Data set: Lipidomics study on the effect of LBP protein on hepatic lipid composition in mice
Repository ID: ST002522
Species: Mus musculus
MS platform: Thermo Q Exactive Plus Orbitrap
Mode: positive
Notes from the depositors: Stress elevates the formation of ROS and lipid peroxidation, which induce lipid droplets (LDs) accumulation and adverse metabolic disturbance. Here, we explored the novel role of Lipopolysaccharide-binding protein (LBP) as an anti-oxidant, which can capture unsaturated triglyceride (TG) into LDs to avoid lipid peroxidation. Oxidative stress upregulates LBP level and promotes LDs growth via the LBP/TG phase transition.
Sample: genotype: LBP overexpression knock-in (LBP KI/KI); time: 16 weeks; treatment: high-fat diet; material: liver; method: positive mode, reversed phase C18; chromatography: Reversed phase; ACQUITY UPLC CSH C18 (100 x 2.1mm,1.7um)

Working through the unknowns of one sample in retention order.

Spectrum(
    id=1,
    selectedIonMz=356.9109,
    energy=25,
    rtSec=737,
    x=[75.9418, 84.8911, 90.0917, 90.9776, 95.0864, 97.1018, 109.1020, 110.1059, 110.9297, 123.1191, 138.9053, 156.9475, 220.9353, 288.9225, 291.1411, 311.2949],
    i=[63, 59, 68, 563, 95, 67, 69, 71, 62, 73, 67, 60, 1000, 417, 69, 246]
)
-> Fragments with one fitting formula: 109.1020 C8H13+, 97.1018 C7H13+, 95.0864 C7H11+, 90.0917 C4H12NO+. No confident formula. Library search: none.

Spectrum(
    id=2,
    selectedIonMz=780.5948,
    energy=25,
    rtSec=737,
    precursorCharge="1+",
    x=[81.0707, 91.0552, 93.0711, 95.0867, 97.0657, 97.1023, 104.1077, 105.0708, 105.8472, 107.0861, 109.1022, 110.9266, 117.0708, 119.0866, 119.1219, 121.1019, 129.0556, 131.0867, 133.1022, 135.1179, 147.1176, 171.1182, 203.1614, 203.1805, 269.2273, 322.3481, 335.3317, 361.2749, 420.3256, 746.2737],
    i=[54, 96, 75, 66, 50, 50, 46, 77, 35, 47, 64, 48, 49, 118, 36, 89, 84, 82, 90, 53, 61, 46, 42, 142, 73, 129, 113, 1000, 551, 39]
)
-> Composition C45H83NO7P+; not identified further.

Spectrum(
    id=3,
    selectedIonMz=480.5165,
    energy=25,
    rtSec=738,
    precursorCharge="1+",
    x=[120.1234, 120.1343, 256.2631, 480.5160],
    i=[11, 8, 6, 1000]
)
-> Composition C32H66NO+; not identified further. A better scan would help confirm this.

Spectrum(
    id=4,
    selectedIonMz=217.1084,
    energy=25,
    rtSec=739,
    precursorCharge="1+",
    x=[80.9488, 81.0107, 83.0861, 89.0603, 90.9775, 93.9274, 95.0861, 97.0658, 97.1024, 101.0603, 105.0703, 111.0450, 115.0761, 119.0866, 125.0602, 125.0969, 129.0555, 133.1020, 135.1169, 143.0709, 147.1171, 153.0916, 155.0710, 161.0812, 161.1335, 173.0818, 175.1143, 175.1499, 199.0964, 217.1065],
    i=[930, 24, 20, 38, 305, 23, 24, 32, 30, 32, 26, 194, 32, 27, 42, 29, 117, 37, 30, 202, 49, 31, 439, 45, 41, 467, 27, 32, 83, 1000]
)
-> Fragments with one fitting formula: 129.0555 C6H9O3+, 111.0450 C6H7O2+. No confident formula. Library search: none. The spectrum may be mixed.

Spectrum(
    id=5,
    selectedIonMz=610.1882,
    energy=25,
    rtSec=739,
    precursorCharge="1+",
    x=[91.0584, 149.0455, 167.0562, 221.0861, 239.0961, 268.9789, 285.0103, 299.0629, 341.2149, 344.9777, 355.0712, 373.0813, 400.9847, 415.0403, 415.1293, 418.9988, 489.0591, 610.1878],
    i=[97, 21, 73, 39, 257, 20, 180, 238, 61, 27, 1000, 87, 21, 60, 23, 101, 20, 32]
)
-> Reads as siloxane background ion.

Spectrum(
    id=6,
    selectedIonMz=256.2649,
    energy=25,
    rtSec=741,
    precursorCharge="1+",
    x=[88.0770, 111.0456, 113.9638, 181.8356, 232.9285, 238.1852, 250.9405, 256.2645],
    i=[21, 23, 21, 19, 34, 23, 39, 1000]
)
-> Reads as inorganic or metal-containing ion.

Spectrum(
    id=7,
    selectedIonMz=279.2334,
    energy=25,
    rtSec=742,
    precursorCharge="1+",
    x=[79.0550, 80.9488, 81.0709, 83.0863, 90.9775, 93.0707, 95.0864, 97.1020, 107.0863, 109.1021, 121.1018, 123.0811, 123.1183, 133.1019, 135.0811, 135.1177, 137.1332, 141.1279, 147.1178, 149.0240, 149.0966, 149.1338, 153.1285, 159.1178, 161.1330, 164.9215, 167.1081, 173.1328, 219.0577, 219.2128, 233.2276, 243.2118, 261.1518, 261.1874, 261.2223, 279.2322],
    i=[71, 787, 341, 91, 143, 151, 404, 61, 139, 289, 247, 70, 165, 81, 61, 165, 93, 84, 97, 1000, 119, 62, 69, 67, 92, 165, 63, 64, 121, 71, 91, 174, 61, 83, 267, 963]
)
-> Composition C18H31O2+; not identified further. The spectrum may be mixed.

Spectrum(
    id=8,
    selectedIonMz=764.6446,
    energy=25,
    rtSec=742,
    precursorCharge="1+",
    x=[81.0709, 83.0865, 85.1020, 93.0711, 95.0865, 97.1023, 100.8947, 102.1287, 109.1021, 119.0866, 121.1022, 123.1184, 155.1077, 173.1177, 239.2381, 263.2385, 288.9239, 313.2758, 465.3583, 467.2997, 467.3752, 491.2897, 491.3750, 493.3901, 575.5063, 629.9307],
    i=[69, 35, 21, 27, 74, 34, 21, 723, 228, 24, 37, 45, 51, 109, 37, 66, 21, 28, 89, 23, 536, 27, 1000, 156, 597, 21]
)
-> Ion formula probably C46H86NO7+.
Peaks:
- m/z 575.5063 C37H67O4+
- m/z 467.3752 C28H51O5+
- m/z 263.2385 C18H31O+
- m/z 173.1177 C9H17O3+
- m/z 155.1077 C9H15O2+
- m/z 123.1184 C9H15+
- m/z 109.1021 C8H13+
- m/z 95.0865 C7H11+
- m/z 81.0709 C6H9+

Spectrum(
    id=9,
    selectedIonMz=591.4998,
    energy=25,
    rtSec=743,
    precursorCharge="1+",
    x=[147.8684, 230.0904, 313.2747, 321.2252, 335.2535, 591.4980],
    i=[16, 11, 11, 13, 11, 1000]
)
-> Composition C35H68NaO5+; not identified further. A better scan would help confirm this.

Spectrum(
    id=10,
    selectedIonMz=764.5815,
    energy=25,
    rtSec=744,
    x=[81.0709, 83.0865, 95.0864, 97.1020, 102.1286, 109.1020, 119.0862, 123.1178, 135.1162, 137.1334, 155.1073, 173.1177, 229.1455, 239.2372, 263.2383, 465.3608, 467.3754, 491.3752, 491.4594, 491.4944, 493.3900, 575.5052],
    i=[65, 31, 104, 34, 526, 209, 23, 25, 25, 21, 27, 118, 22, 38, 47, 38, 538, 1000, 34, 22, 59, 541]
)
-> Fragments with one fitting formula: 109.1020 C8H13+, 102.1286 C6H16N+, 95.0864 C7H11+, 81.0709 C6H9+. No confident formula. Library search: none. The spectrum may be mixed.

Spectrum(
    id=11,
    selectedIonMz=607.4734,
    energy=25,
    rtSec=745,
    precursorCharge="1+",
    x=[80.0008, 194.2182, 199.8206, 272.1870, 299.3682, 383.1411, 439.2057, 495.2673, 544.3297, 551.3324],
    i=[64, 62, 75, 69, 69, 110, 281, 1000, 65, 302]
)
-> Composition C35H68KO5+; not identified further. This ion alone may not settle the call. Some main peaks are unassigned, so the spectrum may be mixed.

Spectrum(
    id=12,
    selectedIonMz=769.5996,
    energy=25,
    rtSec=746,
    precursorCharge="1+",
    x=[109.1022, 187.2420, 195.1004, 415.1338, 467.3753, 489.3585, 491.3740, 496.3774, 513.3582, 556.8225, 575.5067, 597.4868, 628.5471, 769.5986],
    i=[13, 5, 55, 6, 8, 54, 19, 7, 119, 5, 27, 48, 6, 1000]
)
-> Ion formula probably C46H82NaO7+.
Peaks:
- m/z 769.5986 C46H82NaO7+ (precursor)
- m/z 513.3582 C30H50NaO5+
- m/z 491.3740 C28H52NaO5+
- m/z 489.3585 C28H50NaO5+
- m/z 195.1004 C9H16NaO3+
- m/z 109.1022 C8H13+

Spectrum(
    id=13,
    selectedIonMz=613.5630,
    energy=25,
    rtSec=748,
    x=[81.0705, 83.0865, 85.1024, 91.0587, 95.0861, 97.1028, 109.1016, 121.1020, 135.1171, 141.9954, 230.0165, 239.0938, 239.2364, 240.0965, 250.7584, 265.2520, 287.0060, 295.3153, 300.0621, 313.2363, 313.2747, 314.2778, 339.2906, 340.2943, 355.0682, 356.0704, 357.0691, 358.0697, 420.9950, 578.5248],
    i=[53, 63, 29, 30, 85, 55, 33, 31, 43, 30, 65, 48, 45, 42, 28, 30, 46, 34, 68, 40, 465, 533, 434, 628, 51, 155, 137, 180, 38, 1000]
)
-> Composition C37H74NO5+; not identified further. What was isolated is the M+1 isotope of that ion.

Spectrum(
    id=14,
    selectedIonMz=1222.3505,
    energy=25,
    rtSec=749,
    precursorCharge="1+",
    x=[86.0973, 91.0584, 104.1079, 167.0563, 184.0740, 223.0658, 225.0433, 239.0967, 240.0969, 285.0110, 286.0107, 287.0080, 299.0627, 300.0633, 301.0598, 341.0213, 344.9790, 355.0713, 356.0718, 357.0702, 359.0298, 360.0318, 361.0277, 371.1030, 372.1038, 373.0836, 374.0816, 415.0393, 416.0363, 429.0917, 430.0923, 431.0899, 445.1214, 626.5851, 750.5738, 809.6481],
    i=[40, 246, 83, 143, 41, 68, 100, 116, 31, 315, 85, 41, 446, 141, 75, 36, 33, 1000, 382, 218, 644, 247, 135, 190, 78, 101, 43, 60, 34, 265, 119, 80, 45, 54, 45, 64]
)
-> Reads as siloxane background ion.

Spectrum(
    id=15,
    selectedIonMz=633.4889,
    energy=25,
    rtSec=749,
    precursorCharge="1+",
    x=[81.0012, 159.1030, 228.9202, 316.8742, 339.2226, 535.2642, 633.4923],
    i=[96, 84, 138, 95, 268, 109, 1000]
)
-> Composition C37H70KO5+; not identified further. This ion alone may not settle the call.

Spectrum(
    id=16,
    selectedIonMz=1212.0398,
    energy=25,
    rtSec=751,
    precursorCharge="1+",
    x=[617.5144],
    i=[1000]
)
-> Composition C74H140NaO10+; not identified further. This ion alone may not settle the call. Some main peaks are unassigned, so the spectrum may be mixed.
